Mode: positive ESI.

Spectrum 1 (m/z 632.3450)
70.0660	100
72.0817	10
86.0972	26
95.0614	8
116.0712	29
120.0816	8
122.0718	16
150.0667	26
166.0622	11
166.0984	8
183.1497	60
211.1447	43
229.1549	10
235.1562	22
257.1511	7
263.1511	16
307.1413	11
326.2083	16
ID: By mass alone: 122.0718 C6H8N3+, 116.0712 C5H10NO2+, 86.0972 C5H12N+, 72.0817 C4H10N+, 70.0660 C4H8N+. No confident formula. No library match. Observed at 5.0 min.

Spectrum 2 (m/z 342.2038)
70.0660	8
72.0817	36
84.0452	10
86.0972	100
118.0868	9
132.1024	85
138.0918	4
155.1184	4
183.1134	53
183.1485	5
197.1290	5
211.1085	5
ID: Ion C16H28N3O5+, likely [M+H]+ of C16H27N3O5; structure open. Likely class: Carboxylic acids and derivatives. Observed at 5.0 min.
Ranked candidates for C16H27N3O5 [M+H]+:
- CC(C)CC(NC(=O)C(NC(=O)C1CCC(=O)N1)C(C)C)C(=O)O (in silico): 0.09
- CCC(C)C(NC(=O)C(NC(=O)C1CCC(=O)N1)C(C)C)C(=O)O (in silico): 0.04
- not listed: 0.87

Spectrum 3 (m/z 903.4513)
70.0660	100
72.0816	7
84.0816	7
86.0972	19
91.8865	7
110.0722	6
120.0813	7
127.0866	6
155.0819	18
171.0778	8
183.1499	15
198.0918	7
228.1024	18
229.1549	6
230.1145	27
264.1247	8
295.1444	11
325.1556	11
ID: By mass alone: 155.0819 C7H11N2O2+, 120.0813 C8H10N+, 86.0972 C5H12N+, 84.0816 C5H10N+, 70.0660 C4H8N+. No confident formula. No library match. Observed at 5.0 min.

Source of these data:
Source: Bacteroides thetaiotaomicron
Instrument: Q Exactive
Treatment: chemical mixture added
Method: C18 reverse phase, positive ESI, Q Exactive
Extract: methanol-water 1:1
Strain: VPI-5482
Time: 24 h
Title: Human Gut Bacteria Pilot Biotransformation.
Tags: biotransformation, hamburger
Accession: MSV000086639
